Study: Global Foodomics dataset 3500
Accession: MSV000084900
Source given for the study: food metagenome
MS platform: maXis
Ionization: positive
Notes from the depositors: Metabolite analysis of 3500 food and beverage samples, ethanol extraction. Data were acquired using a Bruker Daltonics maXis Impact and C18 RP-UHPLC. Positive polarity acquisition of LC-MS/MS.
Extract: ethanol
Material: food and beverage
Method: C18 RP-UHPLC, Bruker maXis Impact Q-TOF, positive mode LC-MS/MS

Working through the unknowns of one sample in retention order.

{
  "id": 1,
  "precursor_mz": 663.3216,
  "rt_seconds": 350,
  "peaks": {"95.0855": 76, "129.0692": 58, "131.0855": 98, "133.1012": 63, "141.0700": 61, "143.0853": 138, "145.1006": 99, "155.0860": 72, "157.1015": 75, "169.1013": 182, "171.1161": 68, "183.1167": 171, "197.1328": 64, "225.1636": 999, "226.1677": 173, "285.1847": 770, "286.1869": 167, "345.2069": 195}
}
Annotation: Low-mass fragments fit 169.1013 C13H13+, 157.1015 C12H13+, 155.0860 C12H11+, 143.0853 C11H11+, 141.0700 C11H9+, 133.1012 C10H13+, 131.0855 C10H11+, 95.0855 C7H11+. Formula: undetermined. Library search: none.

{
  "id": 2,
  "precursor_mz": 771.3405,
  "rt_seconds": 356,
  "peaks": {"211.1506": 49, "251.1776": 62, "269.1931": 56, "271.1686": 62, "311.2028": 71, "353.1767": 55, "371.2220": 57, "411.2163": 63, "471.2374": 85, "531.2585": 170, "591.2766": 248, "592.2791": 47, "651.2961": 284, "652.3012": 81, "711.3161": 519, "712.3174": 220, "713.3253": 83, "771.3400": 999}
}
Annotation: Precursor loses C6H12O6 to 591.2766. Formula: undetermined. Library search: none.

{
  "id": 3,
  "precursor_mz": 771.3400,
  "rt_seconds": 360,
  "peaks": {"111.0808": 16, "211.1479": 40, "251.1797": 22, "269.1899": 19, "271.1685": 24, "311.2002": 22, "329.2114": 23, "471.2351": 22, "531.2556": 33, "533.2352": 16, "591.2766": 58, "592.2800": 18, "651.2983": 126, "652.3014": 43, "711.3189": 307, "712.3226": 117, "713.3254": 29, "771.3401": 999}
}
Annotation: Precursor loses C2H4O2 to 711.3189, C6H12O6 to 591.2766. Low-mass fragments fit 111.0808 C7H11O+. Formula: undetermined. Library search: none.

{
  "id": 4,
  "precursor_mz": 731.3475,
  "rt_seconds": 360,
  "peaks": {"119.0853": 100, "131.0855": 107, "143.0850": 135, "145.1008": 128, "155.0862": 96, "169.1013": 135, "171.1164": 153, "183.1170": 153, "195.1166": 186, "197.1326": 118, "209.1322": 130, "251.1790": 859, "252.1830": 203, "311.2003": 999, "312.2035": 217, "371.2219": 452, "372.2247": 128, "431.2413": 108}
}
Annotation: Low-mass fragments fit 171.1164 C13H15+, 169.1013 C13H13+, 155.0862 C12H11+, 145.1008 C11H13+, 143.0850 C11H11+, 131.0855 C10H11+, 119.0853 C9H11+. Formula: undetermined. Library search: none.

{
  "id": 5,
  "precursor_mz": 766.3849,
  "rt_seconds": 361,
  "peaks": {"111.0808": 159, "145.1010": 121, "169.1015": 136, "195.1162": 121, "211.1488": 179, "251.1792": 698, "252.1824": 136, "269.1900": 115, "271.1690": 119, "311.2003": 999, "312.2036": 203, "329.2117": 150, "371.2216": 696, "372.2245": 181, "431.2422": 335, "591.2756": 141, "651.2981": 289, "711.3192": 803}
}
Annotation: Low-mass fragments fit 169.1015 C13H13+, 145.1010 C11H13+, 111.0808 C7H11O+. Formula: undetermined. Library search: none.

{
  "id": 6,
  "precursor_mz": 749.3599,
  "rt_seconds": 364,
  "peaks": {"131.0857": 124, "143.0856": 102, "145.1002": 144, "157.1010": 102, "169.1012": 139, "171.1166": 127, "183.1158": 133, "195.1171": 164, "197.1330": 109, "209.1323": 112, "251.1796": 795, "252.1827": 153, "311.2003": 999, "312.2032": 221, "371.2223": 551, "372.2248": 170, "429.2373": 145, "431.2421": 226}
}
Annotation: Low-mass fragments fit 171.1166 C13H15+, 169.1012 C13H13+, 157.1010 C12H13+, 143.0856 C11H11+, 131.0857 C10H11+. Formula: undetermined. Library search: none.

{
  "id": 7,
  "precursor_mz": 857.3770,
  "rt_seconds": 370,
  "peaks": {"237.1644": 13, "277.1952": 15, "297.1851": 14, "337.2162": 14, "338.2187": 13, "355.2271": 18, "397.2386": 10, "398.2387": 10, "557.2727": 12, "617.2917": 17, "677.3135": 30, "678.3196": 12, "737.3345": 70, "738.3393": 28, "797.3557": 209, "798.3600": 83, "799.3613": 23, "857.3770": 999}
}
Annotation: Precursor loses C2H4O2 to 797.3557, C6H12O6 to 677.3135. Formula: undetermined. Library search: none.

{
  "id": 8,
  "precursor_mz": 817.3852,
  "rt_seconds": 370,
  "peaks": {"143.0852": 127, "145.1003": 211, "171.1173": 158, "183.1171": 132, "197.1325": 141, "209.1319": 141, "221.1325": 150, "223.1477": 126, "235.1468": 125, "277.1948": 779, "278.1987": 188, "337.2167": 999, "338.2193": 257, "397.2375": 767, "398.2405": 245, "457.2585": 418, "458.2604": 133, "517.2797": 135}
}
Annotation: Low-mass fragments fit 171.1173 C13H15+, 143.0852 C11H11+. Formula: undetermined. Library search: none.

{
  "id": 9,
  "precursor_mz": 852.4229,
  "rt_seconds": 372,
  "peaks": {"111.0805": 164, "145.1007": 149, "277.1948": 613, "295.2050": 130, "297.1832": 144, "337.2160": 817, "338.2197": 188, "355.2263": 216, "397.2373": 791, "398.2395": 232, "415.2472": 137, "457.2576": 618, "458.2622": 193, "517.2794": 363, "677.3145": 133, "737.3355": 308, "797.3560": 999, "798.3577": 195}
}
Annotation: Low-mass fragments fit 145.1007 C11H13+, 111.0805 C7H11O+. Formula: undetermined. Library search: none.

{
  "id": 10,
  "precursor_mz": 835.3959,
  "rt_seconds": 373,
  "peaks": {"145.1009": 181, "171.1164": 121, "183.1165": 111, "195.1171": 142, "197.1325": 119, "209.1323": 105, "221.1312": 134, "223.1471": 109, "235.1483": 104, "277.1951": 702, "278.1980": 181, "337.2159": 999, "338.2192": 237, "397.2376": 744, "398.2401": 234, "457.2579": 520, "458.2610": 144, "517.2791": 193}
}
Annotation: Low-mass fragments fit 171.1164 C13H15+, 145.1009 C11H13+. Formula: undetermined. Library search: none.

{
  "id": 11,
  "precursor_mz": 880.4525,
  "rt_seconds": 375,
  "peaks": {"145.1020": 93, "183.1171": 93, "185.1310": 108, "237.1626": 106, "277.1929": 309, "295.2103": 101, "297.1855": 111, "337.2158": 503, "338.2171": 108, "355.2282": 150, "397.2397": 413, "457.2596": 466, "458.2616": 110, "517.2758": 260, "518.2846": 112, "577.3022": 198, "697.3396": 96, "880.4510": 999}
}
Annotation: Formula: undetermined. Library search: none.

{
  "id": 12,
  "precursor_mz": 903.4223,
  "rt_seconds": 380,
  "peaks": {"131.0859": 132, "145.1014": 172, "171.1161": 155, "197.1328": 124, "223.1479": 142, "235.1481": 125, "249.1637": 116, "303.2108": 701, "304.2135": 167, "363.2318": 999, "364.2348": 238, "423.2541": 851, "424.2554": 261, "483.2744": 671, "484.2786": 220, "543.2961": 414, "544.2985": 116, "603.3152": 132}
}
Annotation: Low-mass fragments fit 145.1014 C11H13+, 131.0859 C10H11+. Formula: undetermined. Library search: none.

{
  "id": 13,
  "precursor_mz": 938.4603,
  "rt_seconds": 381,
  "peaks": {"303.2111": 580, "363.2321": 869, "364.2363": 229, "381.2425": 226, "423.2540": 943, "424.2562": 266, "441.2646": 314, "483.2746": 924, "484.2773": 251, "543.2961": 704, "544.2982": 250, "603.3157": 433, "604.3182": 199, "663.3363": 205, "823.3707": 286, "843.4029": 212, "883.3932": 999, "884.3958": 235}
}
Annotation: Formula: undetermined. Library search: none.

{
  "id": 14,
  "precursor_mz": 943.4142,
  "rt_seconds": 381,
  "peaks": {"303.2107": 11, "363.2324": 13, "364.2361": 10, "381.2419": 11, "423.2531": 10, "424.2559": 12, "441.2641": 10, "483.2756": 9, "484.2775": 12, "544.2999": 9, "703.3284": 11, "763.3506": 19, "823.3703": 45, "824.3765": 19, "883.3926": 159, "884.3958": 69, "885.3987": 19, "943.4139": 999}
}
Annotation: Precursor loses C2H4O2 to 883.3926, C6H12O6 to 763.3506. Formula: undetermined. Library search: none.

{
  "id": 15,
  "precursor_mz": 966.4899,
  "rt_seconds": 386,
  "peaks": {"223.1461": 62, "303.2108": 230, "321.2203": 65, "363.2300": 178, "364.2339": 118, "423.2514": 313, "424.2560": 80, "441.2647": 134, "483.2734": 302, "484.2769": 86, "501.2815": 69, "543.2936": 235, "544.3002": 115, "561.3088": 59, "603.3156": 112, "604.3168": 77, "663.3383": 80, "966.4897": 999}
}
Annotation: Formula: undetermined. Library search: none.

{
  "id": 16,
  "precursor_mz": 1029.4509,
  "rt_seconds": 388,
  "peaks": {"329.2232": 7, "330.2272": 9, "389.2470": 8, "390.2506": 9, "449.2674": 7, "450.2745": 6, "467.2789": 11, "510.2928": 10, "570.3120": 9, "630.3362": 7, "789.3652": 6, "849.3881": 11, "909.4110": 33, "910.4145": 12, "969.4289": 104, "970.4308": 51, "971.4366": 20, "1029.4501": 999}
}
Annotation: Precursor loses C2H4O2 to 969.4289, C6H12O6 to 849.3881. Formula: undetermined. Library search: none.

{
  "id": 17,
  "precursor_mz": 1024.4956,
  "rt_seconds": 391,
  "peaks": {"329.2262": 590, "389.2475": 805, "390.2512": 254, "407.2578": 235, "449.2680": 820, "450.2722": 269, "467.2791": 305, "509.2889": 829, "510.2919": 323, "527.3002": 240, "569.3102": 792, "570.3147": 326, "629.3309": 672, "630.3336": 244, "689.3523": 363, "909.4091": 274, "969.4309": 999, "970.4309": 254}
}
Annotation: Formula: undetermined. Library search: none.

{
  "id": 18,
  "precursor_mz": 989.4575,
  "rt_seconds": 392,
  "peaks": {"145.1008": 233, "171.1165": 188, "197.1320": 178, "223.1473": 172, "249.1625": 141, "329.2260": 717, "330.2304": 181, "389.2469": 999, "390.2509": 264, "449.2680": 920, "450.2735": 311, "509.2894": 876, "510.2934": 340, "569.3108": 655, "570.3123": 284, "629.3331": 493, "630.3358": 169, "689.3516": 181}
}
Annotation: Low-mass fragments fit 171.1165 C13H15+, 145.1008 C11H13+. Formula: undetermined. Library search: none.

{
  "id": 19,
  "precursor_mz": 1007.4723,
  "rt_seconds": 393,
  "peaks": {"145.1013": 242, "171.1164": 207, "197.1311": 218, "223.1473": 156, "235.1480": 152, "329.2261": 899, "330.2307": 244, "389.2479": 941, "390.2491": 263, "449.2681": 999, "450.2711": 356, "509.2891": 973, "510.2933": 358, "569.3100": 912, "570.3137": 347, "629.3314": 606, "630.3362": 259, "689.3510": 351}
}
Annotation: Low-mass fragments fit 171.1164 C13H15+, 145.1013 C11H13+. Formula: undetermined. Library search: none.

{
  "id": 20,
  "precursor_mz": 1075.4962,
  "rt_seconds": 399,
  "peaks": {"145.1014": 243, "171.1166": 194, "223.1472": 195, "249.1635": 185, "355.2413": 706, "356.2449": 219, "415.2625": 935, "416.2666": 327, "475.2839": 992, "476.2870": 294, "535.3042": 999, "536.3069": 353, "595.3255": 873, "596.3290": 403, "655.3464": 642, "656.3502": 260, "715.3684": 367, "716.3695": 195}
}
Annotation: Low-mass fragments fit 171.1166 C13H15+, 145.1014 C11H13+. Formula: undetermined. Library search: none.

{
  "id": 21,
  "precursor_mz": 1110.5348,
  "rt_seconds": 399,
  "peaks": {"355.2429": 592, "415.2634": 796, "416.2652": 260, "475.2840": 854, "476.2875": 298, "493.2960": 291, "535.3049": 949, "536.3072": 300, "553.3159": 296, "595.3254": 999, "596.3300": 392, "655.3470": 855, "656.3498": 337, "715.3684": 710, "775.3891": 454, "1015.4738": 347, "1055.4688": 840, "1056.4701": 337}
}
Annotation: Formula: undetermined. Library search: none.

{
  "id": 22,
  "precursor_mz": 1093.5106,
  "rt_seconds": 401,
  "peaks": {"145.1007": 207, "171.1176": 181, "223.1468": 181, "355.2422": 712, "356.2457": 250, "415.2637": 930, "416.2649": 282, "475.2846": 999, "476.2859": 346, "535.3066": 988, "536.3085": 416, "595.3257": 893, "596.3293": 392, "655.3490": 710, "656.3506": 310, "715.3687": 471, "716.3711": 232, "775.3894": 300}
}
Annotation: Low-mass fragments fit 171.1176 C13H15+, 145.1007 C11H13+. Formula: undetermined. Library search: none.

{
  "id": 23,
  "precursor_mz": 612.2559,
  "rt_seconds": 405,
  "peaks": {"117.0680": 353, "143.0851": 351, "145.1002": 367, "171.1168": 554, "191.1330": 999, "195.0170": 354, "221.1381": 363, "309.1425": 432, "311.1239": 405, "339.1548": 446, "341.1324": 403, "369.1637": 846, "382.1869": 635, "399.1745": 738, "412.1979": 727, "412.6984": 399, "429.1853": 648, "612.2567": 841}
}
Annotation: Low-mass fragments fit 171.1168 C13H15+, 143.0851 C11H11+. Formula: undetermined. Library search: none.

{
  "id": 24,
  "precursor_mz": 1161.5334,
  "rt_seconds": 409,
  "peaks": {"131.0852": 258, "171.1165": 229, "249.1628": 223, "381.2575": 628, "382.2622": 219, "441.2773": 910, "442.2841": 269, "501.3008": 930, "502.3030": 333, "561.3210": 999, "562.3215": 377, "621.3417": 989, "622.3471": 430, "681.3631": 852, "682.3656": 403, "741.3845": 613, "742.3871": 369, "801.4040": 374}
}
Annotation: Low-mass fragments fit 171.1165 C13H15+, 131.0852 C10H11+. Formula: undetermined. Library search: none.

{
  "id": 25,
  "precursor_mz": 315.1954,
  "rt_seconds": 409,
  "peaks": {"131.0074": 64, "131.0886": 78, "145.0661": 82, "147.0830": 137, "149.0142": 76, "149.0589": [197, "C9H9O2+"], "157.0654": [159, "C11H9O+"], "171.0794": 153, "187.1122": [999, "C13H15O+"], "188.1111": 91, "199.1131": 181, "209.1348": 66, "213.1257": 186, "215.1378": 66, "227.1424": [118, "C16H19O+"], "253.1951": [70, "C19H25+"], "271.2042": 131, "315.1955": [99, "C20H27O3+ (precursor)"]}
}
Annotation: Tentatively CC(C)c1ccc2c(c1)C(=O)CC1C(C)(C(=O)O)CCCC21C (C20H26O3, [M+H]+). A better scan would help confirm this.
Possible structures for C20H26O3 [M+H]+ (probability): CC(C)c1ccc2c(c1)C(=O)CC1C(C)(C(=O)O)CCCC21C 0.63; CC(C)c1ccc2c(c1)C(=O)CC1C(C)(C)CCCC21C(=O)O 0.05; CC(C)c1ccc2c(c1)C(=O)CC1C(C)(OC=O)CCCC21C 0.05; CC(C)c1ccc2c(c1)CC(=O)C1C(C)(C(=O)O)CCCC21C 0.04; CC(C)c1ccc2c(c1)C(=O)CC1(C)C(C(=O)O)CCCC21C 0.04; not listed 0.19
